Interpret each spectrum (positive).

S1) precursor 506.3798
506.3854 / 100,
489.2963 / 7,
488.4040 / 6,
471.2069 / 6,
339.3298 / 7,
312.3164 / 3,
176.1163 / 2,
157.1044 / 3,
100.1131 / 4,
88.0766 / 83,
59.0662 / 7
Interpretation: Small ions: 100.1131 C6H14N+, 88.0766 C4H10NO+. tR 4.9 min.

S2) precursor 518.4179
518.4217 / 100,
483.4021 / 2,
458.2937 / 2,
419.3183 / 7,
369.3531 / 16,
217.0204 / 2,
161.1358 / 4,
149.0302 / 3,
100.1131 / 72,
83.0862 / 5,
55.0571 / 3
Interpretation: Small ions: 100.1131 C6H14N+, 83.0862 C6H11+. tR 5.0 min.

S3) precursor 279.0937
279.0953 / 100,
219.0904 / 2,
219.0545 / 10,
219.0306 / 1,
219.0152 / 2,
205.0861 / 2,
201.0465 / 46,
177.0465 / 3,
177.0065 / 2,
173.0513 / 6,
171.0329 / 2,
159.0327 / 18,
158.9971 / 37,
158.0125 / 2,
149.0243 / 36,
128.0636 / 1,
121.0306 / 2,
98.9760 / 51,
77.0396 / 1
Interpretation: Ion formula C18H16OP+; adduct and structure open. Much of the strong signal is not assigned to this ion. tR 5.1 min.

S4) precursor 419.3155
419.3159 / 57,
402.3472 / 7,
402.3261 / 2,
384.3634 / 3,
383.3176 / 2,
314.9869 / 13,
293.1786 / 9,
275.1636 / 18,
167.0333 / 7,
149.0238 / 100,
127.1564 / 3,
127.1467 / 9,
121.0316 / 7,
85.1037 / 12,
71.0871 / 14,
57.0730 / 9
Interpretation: [M+H]+ of C26H42O4; a weak lead is Diisononyl phthalate, CC(C)CCCCCCOC(=O)c1ccccc1C(=O)OCCCCCCC(C)C or something close to it. The call may need more than this one scan. Confidence 0.58. tR 5.1 min.
Candidates for C26H42O4 [M+H]+, with the chance of each: Diisononyl phthalate, CC(C)CCCCCCOC(=O)c1ccccc1C(=O)OCCCCCCC(C)C, p=40%; Bis(3,5,5-trimethylhexyl) phthalate, CC(CCOC(=O)c1ccccc1C(=O)OCCC(C)CC(C)(C)C)CC(C)(C)C, p=6%; not listed, p=54%
Peak formulas, by exact mass: 149.0238 C8H5O3+; 167.0333 C8H7O4+; 275.1636 C17H23O3+ (C9H20O lost); 419.3159 C26H43O4+ precursor

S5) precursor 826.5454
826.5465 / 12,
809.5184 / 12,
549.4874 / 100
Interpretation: A weak lead: PI 32:1, C41H77O13P, [M+NH4]+. Confidence 0.68. tR 5.1 min.
Peak formulas, by exact mass: 549.4874 C35H65O4+; 809.5184 C41H78O13P+ (NH3 lost); 826.5465 C41H81NO13P+ precursor

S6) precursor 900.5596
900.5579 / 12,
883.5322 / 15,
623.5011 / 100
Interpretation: Ion C47H83NO13P+, likely [M+NH4]+ of C47H79O13P; structure open. Likely class: Glycerophospholipids. Confidence 0.90. tR 5.1 min.
Peak formulas, by exact mass: 883.5322 C47H80O13P+ (NH3 lost); 900.5579 C47H83NO13P+ precursor

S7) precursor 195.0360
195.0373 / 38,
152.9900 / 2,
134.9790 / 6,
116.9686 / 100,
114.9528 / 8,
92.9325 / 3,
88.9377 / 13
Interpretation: Likely inorganic or metal-containing ion. Confidence 0.80. tR 5.1 min.

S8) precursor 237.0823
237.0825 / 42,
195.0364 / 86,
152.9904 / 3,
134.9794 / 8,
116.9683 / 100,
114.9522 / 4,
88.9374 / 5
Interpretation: Probably not a sample metabolite as such: calcium adduct ion, CaC8H21O3S+. Confidence 0.93. tR 5.1 min.

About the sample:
Source: Mus musculus
Genotype: db/+ heterozygote
Method: QTOF positive mode
Material: sciatic nerve
Time: 36 weeks of age
Treatment: high-fat diet (54% kcal lard)
Strain: BKS (C57BLKS/J)
Study: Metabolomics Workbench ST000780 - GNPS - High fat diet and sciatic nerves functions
Keywords: Metabolomics Workbench, ST000780, MS analysis
Accession: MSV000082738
